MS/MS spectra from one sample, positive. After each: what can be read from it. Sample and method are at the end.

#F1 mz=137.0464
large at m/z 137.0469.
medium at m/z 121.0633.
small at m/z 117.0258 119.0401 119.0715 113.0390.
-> Best ion formula, uncertain: C5H5N4O+. tR 38 s.

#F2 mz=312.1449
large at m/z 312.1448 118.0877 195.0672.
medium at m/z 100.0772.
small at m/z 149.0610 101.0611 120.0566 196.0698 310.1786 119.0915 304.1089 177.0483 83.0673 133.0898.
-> Best ion formula, uncertain: C15H22NO6+. tR 130 s.
Peak assignments: 100.0772 C5H10NO+; 101.0611 C5H9O2+; 118.0877 C5H12NO2+; 149.0610 C9H9O2+; 195.0672 C10H11O4+; 312.1448 C15H22NO6+ (precursor)

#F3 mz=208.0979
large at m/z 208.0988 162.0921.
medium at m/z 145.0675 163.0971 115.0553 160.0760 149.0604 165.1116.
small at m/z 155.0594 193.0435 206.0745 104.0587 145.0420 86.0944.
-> Ion C11H14NO3+, likely [M+H]+ of C11H13NO3; structure open. tR 34 s.
Peak assignments: 115.0553 C9H7+ (loss of C2H7NO3); 149.0604 C9H9O2+ (loss of C2H5NO); 155.0594 C7H9NO3+•; 162.0921 C10H12NO+ (loss of CH2O2); 208.0988 C11H14NO3+ (precursor)

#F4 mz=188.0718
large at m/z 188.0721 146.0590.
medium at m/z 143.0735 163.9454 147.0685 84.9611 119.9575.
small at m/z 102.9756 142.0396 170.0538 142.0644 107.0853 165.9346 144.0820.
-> Best ion formula, uncertain: C11H10NO2+. tR 118 s.

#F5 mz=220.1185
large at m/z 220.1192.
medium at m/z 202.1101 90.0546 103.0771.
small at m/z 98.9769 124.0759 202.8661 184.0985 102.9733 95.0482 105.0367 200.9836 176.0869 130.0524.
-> Ion C9H18NO5+, likely [M+H]+ of C9H17NO5; structure open. tR 86 s.

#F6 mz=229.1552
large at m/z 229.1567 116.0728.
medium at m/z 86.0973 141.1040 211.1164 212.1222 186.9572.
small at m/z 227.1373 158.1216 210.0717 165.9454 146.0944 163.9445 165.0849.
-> Ion formula C11H21N2O3+; adduct and structure open. This scan alone may not settle the call. tR 133 s.

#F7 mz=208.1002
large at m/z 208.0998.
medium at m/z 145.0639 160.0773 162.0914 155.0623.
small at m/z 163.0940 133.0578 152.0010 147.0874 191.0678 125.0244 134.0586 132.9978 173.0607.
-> No confident formula. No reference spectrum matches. tR 35 s.

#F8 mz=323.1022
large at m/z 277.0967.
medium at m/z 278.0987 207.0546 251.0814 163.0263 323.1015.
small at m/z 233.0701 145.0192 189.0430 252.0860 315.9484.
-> Likely metal adduct ion. tR 130 s.

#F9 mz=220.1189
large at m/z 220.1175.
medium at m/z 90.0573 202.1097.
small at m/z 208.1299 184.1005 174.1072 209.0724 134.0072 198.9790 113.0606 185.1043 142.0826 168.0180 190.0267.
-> Mass differences fit H2O to 202.1097. No confident formula. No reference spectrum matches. tR 88 s.

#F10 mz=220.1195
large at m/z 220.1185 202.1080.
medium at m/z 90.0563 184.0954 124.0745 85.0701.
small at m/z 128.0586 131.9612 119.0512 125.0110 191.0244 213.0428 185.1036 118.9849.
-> Ion formula C9H18NO5+; adduct and structure open. tR 87 s.

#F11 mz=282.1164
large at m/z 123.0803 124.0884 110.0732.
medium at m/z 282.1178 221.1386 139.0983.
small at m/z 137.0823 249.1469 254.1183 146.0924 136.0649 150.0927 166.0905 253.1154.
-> Low-mass fragments fit 150.0927 C9H12NO+, 139.0983 C6H11N4+. No confident formula. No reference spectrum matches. tR 123 s.

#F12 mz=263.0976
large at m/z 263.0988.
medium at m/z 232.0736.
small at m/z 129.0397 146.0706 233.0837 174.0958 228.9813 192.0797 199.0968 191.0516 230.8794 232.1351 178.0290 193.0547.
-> Best ion formula, uncertain: C12H15N4OS+. tR 110 s.

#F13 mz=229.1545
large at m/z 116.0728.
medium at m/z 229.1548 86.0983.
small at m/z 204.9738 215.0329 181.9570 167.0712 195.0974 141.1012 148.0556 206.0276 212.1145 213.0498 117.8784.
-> Ion formula C11H21N2O3+; adduct and structure open. This scan alone may not settle the call. Much of the strong signal is not assigned to this ion. tR 131 s.

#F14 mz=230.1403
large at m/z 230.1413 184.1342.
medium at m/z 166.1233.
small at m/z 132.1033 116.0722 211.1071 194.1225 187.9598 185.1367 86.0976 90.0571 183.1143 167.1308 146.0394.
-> Ion C11H20NO4+, likely [M+H]+ of C11H19NO4; structure open. Likely class: Carboxylic acids and derivatives. This scan alone may not settle the call. tR 121 s.
Peak assignments: 86.0976 C5H12N+; 116.0722 C5H10NO2+; 132.1033 C6H14NO2+ (loss of C5H6O2); 166.1233 C10H16NO+ (loss of CH2O2 + H2O); 184.1342 C10H18NO2+ (loss of CH2O2); 230.1413 C11H20NO4+ (precursor)

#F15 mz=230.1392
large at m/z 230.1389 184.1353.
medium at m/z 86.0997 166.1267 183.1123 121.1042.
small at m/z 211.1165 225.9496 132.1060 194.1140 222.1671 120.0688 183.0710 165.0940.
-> Mass differences fit CH2O2 to 184.1353. No confident formula. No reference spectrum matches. tR 121 s.

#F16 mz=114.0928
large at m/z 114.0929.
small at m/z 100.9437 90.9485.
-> Likely inorganic or metal-containing ion. tR 118 s.

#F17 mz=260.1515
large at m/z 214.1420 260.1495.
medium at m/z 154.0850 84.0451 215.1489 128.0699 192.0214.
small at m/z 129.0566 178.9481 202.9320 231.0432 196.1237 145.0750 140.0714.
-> Low-mass fragments fit 129.0566 C6H9O3+, 84.0451 C4H6NO+. Possible markers: 84.0451 (glutamate or glutamine fragment). No confident formula. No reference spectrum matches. tR 100 s.

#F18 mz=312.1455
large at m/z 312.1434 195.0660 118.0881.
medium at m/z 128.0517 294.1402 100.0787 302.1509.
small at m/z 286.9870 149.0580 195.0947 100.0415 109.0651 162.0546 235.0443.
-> Low-mass fragments fit 118.0881 C5H12NO2+. No confident formula. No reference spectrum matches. tR 129 s.

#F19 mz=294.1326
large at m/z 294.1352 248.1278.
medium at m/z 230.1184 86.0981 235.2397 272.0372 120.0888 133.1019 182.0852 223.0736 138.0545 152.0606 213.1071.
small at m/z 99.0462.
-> Ion formula C15H20NO5+; adduct and structure open. This scan alone may not settle the call. tR 135 s.

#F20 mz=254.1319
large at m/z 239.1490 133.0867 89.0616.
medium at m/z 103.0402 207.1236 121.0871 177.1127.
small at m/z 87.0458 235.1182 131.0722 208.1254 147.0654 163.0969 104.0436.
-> No confident formula. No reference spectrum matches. tR 130 s.

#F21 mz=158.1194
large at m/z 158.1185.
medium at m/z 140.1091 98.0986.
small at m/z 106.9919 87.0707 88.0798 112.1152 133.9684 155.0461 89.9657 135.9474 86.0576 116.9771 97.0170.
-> Mass differences fit H2O to 140.1091, CH2O2 to 112.1152, C2H4O2 to 98.0986. No confident formula. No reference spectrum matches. tR 114 s.

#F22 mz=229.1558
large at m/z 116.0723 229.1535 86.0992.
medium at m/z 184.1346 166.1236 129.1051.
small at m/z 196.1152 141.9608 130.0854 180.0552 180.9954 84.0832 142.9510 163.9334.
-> Mass differences fit CH3NO to 184.1346. Low-mass fragments fit 116.0723 C5H10NO2+. No confident formula. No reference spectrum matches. tR 126 s.

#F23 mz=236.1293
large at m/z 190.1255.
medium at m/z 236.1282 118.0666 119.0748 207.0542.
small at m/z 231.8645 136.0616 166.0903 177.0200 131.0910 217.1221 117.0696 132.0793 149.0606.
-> Best ion formula, uncertain: C13H18NO3+. tR 122 s.

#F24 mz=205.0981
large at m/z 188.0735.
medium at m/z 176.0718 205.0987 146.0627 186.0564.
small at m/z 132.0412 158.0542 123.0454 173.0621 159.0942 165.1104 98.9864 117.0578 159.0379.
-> Ion formula C11H13N2O2+; adduct and structure open. This scan alone may not settle the call. tR 117 s.

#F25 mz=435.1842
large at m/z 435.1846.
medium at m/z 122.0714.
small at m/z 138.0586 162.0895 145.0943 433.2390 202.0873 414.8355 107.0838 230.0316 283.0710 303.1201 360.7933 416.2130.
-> Low-mass fragments fit 122.0714 C6H8N3+. No confident formula. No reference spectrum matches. tR 134 s.

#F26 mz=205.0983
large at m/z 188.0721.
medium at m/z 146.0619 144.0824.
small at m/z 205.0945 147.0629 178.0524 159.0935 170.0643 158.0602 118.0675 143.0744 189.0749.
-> Likely Tryptophan, NC(Cc1c[nH]c2ccccc12)C(=O)O (C11H12N2O2, [M+H]+). Likely class: Indoles and derivatives. tR 119 s.
Peak assignments: 144.0824 C10H10N+ (loss of CH3NO2); 146.0619 C9H8NO+ (loss of C2H5NO); 159.0935 C10H11N2+ tryptophan immonium; 188.0721 C11H10NO2+ (loss of NH3)
Chance of each structure for C11H12N2O2 [M+H]+: Tryptophan, NC(Cc1c[nH]c2ccccc12)C(=O)O: 0.82; something else: 0.18

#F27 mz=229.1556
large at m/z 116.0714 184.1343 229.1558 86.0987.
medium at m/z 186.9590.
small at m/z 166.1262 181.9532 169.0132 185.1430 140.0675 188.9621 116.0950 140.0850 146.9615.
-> Ion C11H21N2O3+, likely [M+H]+ of C11H20N2O3; structure open. Likely class: Carboxylic acids and derivatives. This scan alone may not settle the call. tR 127 s.
Peak assignments: 116.0714 C5H10NO2+; 184.1343 C10H18NO2+ (loss of CH3NO); 229.1558 C11H21N2O3+ (precursor)
Chance of each structure for C11H20N2O3 [M+H]+: H-Ile-Pro-OH, CCC(C)C(N)C(=O)N1CCCC1C(=O)O: 0.17; Leucylproline, CC(C)CC(N)C(=O)N1CCCC1C(=O)O: 0.05; something else: 0.78

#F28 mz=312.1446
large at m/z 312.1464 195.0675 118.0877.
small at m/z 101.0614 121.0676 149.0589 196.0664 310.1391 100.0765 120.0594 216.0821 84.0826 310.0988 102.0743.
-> Best ion formula, uncertain: C15H22NO6+. tR 131 s.
Peak assignments: 100.0765 C5H10NO+; 101.0614 C5H9O2+; 118.0877 C5H12NO2+; 195.0675 C10H11O4+; 312.1464 C15H22NO6+ (precursor)

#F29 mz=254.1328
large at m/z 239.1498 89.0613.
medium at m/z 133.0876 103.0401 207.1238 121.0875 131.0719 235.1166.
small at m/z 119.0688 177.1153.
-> No confident formula. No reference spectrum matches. tR 131 s.

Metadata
Organism: Homo sapiens
MS platform: maXis impact HD
Preparation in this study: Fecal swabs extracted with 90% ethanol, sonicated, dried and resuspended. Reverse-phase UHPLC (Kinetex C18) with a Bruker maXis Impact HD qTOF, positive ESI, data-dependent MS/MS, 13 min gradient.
Material: stool (fecal swab)
Method: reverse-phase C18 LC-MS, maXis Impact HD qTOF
Extract: 90% ethanol-water
Data set: American Gut Phase 1 - Metabolomics
Keywords: human, stool, fecal, metabolome
MassIVE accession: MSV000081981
